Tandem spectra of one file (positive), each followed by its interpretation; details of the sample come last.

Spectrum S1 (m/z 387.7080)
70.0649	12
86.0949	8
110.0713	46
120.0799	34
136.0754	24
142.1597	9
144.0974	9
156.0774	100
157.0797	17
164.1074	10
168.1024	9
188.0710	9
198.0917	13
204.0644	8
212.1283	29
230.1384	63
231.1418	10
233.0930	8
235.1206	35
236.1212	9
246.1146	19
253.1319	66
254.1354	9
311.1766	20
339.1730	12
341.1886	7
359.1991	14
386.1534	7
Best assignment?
Low-mass fragments fit 142.1597 C9H20N+, 86.0949 C5H12N+, 70.0649 C4H8N+. Elutes at 205 s.

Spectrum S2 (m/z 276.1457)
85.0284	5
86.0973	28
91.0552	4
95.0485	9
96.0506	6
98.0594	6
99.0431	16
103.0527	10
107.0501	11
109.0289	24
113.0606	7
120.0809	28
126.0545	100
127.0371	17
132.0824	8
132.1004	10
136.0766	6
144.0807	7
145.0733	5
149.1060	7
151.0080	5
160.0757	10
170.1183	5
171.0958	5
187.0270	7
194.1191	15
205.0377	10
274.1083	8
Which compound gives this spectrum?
Low-mass fragments fit 86.0973 C5H12N+. Possible markers: 86.0973 (leucine or isoleucine immonium). Elutes at 212 s.

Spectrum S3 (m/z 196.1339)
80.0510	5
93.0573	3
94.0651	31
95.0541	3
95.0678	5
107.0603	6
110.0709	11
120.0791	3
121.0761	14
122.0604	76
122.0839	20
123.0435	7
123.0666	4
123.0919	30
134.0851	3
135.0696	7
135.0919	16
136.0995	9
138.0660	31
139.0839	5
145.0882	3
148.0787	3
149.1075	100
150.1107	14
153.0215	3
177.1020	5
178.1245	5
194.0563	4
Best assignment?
Main product ions: 123.0435 C7H7O2+, 122.0604 C7H8NO+, 94.0651 C6H8N+. Ion formula C11H18NO2+; adduct and structure open. Much of the strong signal is not assigned to this ion. Elutes at 191 s.

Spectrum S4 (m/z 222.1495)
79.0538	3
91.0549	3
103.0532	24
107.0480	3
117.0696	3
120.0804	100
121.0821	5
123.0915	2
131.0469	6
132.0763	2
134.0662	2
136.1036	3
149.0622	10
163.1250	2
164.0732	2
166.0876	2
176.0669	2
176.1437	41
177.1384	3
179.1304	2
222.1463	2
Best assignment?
Mass differences fit CH2O2 to 176.1437. Formula candidates: C13H20NO2+ 0.82. Top candidate: [M+H]+ of C13H19NO2. Assuming C13H20NO2+: fragments: 176.1437 C12H18N+, 120.0804 C8H10N+. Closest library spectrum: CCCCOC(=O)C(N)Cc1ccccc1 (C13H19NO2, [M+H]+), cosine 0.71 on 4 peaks; too weak to name it. Elutes at 181 s.

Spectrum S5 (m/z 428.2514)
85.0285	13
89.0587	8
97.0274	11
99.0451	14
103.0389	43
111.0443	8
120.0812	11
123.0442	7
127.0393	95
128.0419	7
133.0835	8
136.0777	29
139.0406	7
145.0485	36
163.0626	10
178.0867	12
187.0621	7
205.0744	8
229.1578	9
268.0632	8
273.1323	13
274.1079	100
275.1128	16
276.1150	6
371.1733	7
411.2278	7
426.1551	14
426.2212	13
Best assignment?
Ion C18H38NO10+, likely [M+NH4]+ of C18H34O10; structure open. This scan alone may not settle the call. Confidence 0.89. Elutes at 198 s.

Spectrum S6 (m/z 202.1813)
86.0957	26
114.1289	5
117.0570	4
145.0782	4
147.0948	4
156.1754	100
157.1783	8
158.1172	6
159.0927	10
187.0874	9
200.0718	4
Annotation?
Mass differences fit CH2O2 to 156.1754. Fragment formulas: 156.1754 C10H22N+, 86.0957 C5H12N+. Ion C11H24NO2+, likely [M+H]+ of C11H23NO2; structure open. Likely class: Carboxylic acids and derivatives. Confidence 0.89. Elutes at 201 s.
Chance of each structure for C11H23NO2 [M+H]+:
2-(hexylamino)-3-methylbutanoic acid, CCCCCCNC(C(=O)O)C(C)C: 7%
4-methyl-2-(pentylamino)pentanoic acid, CCCCCNC(CC(C)C)C(=O)O: 5%
3-methyl-2-(4-methylpentylamino)butanoic acid, CC(C)CCCNC(C(=O)O)C(C)C: 4%
not listed: 84%

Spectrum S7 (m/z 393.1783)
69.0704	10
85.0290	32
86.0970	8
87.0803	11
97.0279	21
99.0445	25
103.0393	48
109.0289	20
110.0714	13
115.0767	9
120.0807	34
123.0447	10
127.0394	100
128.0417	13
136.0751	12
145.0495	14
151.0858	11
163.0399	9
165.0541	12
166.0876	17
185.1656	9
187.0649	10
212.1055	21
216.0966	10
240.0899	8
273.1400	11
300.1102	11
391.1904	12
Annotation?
Mass differences fit C12H20O10 to 69.0704. Low-mass fragments fit 86.0970 C5H12N+, 85.0290 C4H5O2+, 69.0704 C5H9+. Elutes at 197 s.

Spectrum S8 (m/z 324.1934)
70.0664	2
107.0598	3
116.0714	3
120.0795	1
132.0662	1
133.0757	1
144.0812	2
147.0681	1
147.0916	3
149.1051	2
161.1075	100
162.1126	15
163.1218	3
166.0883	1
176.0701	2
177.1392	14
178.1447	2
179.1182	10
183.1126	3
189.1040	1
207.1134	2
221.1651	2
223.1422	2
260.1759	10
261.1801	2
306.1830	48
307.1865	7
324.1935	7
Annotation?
Mass differences fit H2O to 306.1830, CH2O2 + H2O to 260.1759. Formula candidates: C14H31NO5P+ 0.50; C16H26N3O4+ 0.47. Top candidate: [M+H]+ of C14H30NO5P. Elutes at 182 s.

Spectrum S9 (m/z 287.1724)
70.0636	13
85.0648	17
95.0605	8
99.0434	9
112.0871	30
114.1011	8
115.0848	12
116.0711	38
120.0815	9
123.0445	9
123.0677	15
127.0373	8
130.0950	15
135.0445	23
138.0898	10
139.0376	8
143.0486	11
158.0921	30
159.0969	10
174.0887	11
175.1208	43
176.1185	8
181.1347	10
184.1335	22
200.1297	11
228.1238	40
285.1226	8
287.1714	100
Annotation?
Assigned ions: 228.1238 C11H18NO4+, 175.1208 C11H15N2+, 158.0921 C6H12N3O2+, 135.0445 C8H7O2+, 116.0711 C5H10NO2+, 112.0871 C5H10N3+. Best ion formula, uncertain: C12H23N4O4+. Likely class: Carboxylic acids and derivatives. Confidence 0.53. Elutes at 179 s.

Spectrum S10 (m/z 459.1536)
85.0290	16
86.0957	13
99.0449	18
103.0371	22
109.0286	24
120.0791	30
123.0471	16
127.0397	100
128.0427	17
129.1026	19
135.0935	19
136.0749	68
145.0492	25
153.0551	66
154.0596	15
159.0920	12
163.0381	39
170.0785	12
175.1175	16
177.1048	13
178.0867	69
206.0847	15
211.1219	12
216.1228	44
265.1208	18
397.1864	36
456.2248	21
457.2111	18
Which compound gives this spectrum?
Low-mass fragments fit 103.0371 C4H7O3+, 86.0957 C5H12N+, 85.0290 C4H5O2+. Elutes at 212 s.

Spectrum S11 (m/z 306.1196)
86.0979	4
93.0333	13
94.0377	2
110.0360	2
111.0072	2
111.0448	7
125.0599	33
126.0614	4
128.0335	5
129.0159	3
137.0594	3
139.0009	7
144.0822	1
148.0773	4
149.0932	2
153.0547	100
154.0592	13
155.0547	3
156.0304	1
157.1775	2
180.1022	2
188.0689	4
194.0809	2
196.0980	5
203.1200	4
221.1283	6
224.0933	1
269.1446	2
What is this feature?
Not annotated. Elutes at 170 s.

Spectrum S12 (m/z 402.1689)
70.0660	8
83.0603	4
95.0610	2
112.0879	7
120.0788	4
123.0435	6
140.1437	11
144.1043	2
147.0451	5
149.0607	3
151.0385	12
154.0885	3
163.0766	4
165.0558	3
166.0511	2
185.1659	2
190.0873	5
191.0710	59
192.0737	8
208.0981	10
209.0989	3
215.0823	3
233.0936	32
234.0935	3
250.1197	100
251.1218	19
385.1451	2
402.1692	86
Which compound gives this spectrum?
Low-mass fragments fit 140.1437 C9H18N+, 70.0660 C4H8N+. Formula candidates: C17H28N3O6S+ 0.39; C20H24N3O6+ 0.14. Elutes at 202 s.

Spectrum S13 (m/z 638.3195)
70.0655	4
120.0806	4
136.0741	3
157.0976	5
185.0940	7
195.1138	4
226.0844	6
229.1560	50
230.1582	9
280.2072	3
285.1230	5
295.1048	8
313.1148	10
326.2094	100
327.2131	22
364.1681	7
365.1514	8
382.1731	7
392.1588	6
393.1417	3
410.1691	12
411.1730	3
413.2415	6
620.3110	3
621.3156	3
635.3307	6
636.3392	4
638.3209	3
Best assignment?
No annotation. Elutes at 210 s.

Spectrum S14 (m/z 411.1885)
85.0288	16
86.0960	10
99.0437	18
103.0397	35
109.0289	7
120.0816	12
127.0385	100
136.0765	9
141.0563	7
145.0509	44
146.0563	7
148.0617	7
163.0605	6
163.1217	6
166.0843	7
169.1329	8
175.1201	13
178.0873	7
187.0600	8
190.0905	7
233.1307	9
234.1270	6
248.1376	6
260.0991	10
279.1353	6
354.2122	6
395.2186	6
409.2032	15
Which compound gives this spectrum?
Low-mass fragments fit 86.0960 C5H12N+, 85.0288 C4H5O2+. Elutes at 191 s.

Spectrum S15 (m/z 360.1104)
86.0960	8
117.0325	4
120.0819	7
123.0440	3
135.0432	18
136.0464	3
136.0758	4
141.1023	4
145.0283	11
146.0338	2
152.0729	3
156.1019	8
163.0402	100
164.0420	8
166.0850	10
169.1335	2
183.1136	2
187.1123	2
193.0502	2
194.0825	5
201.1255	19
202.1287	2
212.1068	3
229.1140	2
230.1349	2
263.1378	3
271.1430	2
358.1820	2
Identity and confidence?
Fragment formulas: 145.0283 C9H5O2+, 135.0432 C8H7O2+. Tentatively Clovamide, O=C(C=Cc1ccc(O)c(O)c1)NC(Cc1ccc(O)c(O)c1)C(=O)O or a related isomer (C18H17NO7, [M+H]+). Confidence 0.51. Elutes at 209 s.
Chance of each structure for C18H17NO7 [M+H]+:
Clovamide, O=C(C=Cc1ccc(O)c(O)c1)NC(Cc1ccc(O)c(O)c1)C(=O)O: 16%
not listed: 84%

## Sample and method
Source given for the study: food metagenome
Mass spectrometer: maXis
Study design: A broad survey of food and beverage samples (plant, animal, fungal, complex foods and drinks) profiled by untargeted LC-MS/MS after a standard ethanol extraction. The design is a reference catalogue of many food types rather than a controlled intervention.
Material: Chocolate_syrup_thin_type
Food category: food_source_plant
Method: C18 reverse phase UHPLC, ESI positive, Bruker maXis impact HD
Extract: ethanol-water (19:1)
Setting: solid material, frozen
Study: GFOP - Food - Beverage - Data set 1
